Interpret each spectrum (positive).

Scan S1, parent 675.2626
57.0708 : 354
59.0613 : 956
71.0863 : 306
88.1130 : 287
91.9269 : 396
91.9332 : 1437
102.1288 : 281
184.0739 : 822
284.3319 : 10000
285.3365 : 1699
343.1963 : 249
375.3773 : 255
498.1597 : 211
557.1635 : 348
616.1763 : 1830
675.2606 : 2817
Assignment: Ion formula probably C33H50KO8P2+. Another ion of the same compound would help confirm this. Some main peaks are unassigned, so the spectrum may be mixed. Retention time: 320 s.

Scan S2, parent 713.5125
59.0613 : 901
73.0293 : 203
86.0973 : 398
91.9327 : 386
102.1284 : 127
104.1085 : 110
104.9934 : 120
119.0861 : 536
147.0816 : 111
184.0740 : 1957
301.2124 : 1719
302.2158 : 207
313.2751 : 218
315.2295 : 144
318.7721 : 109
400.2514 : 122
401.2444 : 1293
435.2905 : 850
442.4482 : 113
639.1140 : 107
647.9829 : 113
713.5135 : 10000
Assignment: Low-mass fragments fit 119.0861 C9H11+, 104.1085 C5H14NO+, 102.1284 C6H16N+, 86.0973 C5H12N+, 73.0293 C3H5O2+, 59.0613 C2H7N2+. Retention time: 317 s.

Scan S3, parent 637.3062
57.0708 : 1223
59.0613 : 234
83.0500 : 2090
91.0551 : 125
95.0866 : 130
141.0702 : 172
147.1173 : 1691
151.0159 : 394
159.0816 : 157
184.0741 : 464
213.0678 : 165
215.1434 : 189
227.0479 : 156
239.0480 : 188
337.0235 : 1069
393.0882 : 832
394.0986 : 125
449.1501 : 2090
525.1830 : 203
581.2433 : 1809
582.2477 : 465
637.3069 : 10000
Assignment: Ion formula probably C33H51O8P2+. Retention time: 314 s.
Peaks: m/z 57.0708 C4H9+ | m/z 83.0500 C5H7O+ | m/z 91.0551 C7H7+ | m/z 95.0866 C7H11+ | m/z 141.0702 C11H9+ | m/z 147.1173 C11H15+ | m/z 151.0159 C4H8O4P+ | m/z 159.0816 C11H11O+ | m/z 213.0678 C10H14O3P+ | m/z 215.1434 C15H19O+ | m/z 227.0479 C10H12O4P+ | m/z 239.0480 C11H12O4P+ | m/z 393.0882 C15H23O8P2+ | m/z 449.1501 C19H31O8P2+ | m/z 525.1830 C25H35O8P2+ | m/z 581.2433 C29H43O8P2+ | m/z 637.3069 C33H51O8P2+ (precursor)

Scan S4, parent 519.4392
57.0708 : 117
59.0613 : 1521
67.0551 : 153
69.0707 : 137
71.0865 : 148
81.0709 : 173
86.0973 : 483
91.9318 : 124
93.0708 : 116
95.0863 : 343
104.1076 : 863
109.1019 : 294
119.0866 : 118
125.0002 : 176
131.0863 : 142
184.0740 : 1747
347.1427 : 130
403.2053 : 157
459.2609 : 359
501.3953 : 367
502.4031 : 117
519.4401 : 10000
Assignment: Low-mass fragments fit 131.0863 C10H11+, 119.0866 C9H11+, 109.1019 C8H13+, 104.1076 C5H14NO+, 95.0863 C7H11+, 93.0708 C7H9+, 86.0973 C5H12N+, 81.0709 C6H9+, 71.0865 C5H11+, 69.0707 C5H9+, 67.0551 C5H7+, 59.0613 C2H7N2+, 57.0708 C4H9+. Retention time: 317 s.

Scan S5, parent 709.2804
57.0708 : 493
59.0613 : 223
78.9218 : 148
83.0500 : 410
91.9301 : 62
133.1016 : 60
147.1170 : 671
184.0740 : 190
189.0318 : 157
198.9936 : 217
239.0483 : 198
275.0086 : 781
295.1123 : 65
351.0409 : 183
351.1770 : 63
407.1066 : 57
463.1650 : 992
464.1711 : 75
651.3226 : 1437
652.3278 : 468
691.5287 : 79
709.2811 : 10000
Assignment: Low-mass fragments fit 59.0613 C2H7N2+, 57.0708 C4H9+. Retention time: 314 s.

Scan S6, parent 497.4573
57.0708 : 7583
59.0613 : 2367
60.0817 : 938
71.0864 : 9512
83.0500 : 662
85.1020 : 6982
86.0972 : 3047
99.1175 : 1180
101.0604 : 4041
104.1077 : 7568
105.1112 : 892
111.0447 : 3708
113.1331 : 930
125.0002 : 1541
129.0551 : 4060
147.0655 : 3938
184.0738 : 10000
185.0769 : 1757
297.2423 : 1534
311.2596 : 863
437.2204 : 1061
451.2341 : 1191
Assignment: Low-mass fragments fit 113.1331 C8H17+, 104.1077 C5H14NO+, 99.1175 C7H15+, 86.0972 C5H12N+, 85.1020 C6H13+, 83.0500 C5H7O+, 71.0864 C5H11+, 60.0817 C3H10N+, 59.0613 C2H7N2+, 57.0708 C4H9+. Retention time: 319 s.

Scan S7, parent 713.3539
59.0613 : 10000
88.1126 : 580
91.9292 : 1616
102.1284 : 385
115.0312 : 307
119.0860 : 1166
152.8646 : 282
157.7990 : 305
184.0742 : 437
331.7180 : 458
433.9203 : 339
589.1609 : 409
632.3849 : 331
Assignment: Low-mass fragments fit 119.0860 C9H11+, 88.1126 C5H14N+, 59.0613 C2H7N2+. Retention time: 325 s.

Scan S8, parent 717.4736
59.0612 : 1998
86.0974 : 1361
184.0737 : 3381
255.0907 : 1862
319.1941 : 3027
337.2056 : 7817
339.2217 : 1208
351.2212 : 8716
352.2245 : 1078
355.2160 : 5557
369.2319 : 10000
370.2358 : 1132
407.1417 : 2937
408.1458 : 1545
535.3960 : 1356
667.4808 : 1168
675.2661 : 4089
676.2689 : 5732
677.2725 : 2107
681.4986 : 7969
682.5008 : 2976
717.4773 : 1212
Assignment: Neutral losses: HCl to 681.4986. Low-mass fragments fit 86.0974 C5H12N+, 59.0612 C2H7N2+. Retention time: 313 s.

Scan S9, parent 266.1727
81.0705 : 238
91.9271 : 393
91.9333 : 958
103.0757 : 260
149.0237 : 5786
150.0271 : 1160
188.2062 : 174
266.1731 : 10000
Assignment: Ion formula C13H25NNaO3+; adduct and structure open. Another ion of the same compound would help confirm this. Retention time: 317 s.

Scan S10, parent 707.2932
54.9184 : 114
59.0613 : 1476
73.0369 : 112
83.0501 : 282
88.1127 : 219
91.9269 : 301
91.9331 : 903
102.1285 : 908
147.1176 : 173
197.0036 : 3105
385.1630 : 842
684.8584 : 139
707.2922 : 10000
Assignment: Low-mass fragments fit 147.1176 C11H15+, 102.1285 C6H16N+, 88.1127 C5H14N+, 83.0501 C5H7O+, 59.0613 C2H7N2+. Ranked ion formulas (unconfirmed): C39H44N2NaO9+ 0.12. Retention time: 324 s.

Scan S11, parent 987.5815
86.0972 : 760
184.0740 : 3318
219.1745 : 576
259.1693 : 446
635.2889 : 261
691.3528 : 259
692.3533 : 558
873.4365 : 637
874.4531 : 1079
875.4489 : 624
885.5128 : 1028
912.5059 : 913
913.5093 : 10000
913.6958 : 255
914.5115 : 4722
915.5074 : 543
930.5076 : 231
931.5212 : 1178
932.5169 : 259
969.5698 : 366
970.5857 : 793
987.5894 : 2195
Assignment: Neutral losses: C4H8 to 931.5212. Low-mass fragments fit 86.0972 C5H12N+. Retention time: 318 s.

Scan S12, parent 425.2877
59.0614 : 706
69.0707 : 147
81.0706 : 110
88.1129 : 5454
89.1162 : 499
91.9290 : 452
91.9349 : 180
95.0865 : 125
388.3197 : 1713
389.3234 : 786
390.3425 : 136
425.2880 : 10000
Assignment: Low-mass fragments fit 88.1129 C5H14N+, 59.0614 C2H7N2+. Retention time: 314 s.

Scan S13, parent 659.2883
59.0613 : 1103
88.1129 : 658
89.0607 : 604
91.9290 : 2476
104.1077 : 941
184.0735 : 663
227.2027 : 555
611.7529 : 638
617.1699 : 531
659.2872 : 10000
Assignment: Ion formula probably C33H50NaO8P2+. Another ion of the same compound would help confirm this. Retention time: 315 s.

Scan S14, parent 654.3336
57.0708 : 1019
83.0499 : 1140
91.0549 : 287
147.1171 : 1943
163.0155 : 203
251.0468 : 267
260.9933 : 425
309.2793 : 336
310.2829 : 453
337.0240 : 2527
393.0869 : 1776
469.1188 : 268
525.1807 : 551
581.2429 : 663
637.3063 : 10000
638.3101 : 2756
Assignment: [M+NH4]+ of C33H50O8P2; best candidate, uncertain: CC(C)(C)c1ccc(OP2(=O)OCC3(CO2)COP(=O)(Oc2ccc(C(C)(C)C)cc2C(C)(C)C)OC3)c(C(C)(C)C)c1. Retention time: 315 s.
Peaks: m/z 57.0708 C4H9+ | m/z 83.0499 C5H7O+ | m/z 147.1171 C11H15+ | m/z 260.9933 C5H11O8P2+ | m/z 393.0869 C15H23O8P2+ | m/z 525.1807 C25H35O8P2+ | m/z 581.2429 C29H43O8P2+ | m/z 637.3063 C33H51O8P2+
Candidates for C33H50O8P2 [M+NH4]+, with the chance of each: 0.62 CC(C)(C)c1ccc(OP2(=O)OCC3(CO2)COP(=O)(Oc2ccc(C(C)(C)C)cc2C(C)(C)C)OC3)c(C(C)(C)C)c1 | 0.38 other

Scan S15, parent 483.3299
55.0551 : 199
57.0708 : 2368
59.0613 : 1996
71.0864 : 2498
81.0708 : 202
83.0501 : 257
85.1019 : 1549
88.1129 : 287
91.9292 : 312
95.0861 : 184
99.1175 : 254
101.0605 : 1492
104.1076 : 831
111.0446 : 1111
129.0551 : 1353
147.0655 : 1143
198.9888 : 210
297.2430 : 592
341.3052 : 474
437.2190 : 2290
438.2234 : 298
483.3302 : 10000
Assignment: Low-mass fragments fit 104.1076 C5H14NO+, 99.1175 C7H15+, 95.0861 C7H11+, 88.1129 C5H14N+, 85.1019 C6H13+, 83.0501 C5H7O+, 81.0708 C6H9+, 71.0864 C5H11+, 59.0613 C2H7N2+, 57.0708 C4H9+, 55.0551 C4H7+. Retention time: 320 s.

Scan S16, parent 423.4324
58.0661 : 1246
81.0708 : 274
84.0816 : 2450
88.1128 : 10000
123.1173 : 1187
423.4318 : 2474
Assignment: Likely N-(2,2,6,6-tetramethylpiperidin-4-yl)octadecanamide, CCCCCCCCCCCCCCCCCC(=O)NC1CC(C)(C)NC(C)(C)C1 or a close isomer (C27H54N2O, [M+H]+). Retention time: 324 s.
Peaks: m/z 58.0661 C3H8N+ | m/z 84.0816 C5H10N+ | m/z 88.1128 C5H14N+ | m/z 123.1173 C9H15+ | m/z 423.4318 C27H55N2O+ (precursor)
Candidates for C27H54N2O [M+H]+, with the chance of each: 0.74 N-(2,2,6,6-tetramethylpiperidin-4-yl)octadecanamide, CCCCCCCCCCCCCCCCCC(=O)NC1CC(C)(C)NC(C)(C)C1 | 0.26 other

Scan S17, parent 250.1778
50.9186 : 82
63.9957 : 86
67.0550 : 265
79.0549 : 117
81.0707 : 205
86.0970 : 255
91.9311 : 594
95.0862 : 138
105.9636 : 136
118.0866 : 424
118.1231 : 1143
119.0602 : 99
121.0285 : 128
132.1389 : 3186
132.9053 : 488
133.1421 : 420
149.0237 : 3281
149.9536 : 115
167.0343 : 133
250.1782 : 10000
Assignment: Ion formula C13H25NNaO2+; adduct and structure open. Another ion of the same compound would help confirm this. Retention time: 317 s.

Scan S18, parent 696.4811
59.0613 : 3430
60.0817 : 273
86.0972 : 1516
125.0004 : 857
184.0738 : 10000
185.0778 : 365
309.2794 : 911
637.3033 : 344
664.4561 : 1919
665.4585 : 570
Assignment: Neutral losses: CH4O to 664.4561. Low-mass fragments fit 86.0972 C5H12N+, 59.0613 C2H7N2+. Retention time: 314 s.

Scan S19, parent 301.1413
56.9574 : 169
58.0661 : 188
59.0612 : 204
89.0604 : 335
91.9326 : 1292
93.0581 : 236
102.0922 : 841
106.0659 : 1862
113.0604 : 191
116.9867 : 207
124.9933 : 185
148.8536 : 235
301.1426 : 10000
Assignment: Low-mass fragments fit 106.0659 C7H8N+, 89.0604 C4H9O2+, 59.0612 C2H7N2+, 58.0661 C3H8N+. Retention time: 321 s.

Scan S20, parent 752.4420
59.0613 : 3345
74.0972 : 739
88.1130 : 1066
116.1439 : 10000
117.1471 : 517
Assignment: Low-mass fragments fit 116.1439 C7H18N+, 88.1130 C5H14N+, 74.0972 C4H12N+, 59.0613 C2H7N2+. Retention time: 322 s.

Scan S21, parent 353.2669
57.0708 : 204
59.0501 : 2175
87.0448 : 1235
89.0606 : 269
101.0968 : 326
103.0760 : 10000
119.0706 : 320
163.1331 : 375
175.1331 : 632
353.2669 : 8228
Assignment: Ranked ion formulas (unconfirmed): C21H37O4+ 0.54. The first would be C21H36O4 as [M+H]+. Under C21H37O4+: assigned ions: 175.1331 C9H19O3+, 103.0760 C5H11O2+, 87.0448 C4H7O2+, 59.0501 C3H7O+. Retention time: 315 s.

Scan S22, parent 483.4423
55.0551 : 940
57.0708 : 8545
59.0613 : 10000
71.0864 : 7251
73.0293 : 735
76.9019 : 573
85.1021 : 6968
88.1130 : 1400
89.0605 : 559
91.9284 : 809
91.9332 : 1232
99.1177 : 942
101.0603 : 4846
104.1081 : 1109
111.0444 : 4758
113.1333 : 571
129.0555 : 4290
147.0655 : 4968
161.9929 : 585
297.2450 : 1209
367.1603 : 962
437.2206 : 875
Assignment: C30H59O4+; most likely C30H58O4 as [M+H]+. No structure assigned. Class: Fatty Acyls. Retention time: 323 s.
Peaks: m/z 55.0551 C4H7+ | m/z 57.0708 C4H9+ | m/z 71.0864 C5H11+ | m/z 73.0293 C3H5O2+ | m/z 85.1021 C6H13+ | m/z 99.1177 C7H15+ | m/z 101.0603 C5H9O2+ | m/z 111.0444 C6H7O2+ | m/z 113.1333 C8H17+ | m/z 129.0555 C6H9O3+ | m/z 147.0655 C6H11O4+ | m/z 297.2450 C18H33O3+
Candidates for C30H58O4 [M+H]+, with the chance of each: 0.24 bis(10-methylundecyl) hexanedioate, CC(C)CCCCCCCCCOC(=O)CCCCC(=O)OCCCCCCCCCC(C)C | 0.09 didodecyl hexanedioate, CCCCCCCCCCCCOC(=O)CCCCC(=O)OCCCCCCCCCCCC | 0.05 bis(2-ethyldecyl) hexanedioate, CCCCCCCCC(CC)COC(=O)CCCCC(=O)OCC(CC)CCCCCCCC | 0.04 bis(2-butyloctyl) hexanedioate, CCCCCCC(CCCC)COC(=O)CCCCC(=O)OCC(CCCC)CCCCCC | 0.58 other

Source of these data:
Organism or sample type: Homo sapiens
Mass spectrometer: Q-Exactive
Preparation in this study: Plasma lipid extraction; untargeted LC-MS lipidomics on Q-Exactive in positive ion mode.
Material: plasma
Method: positive mode LC-MS, Q-Exactive
Clinical group: early-stage lung cancer
Data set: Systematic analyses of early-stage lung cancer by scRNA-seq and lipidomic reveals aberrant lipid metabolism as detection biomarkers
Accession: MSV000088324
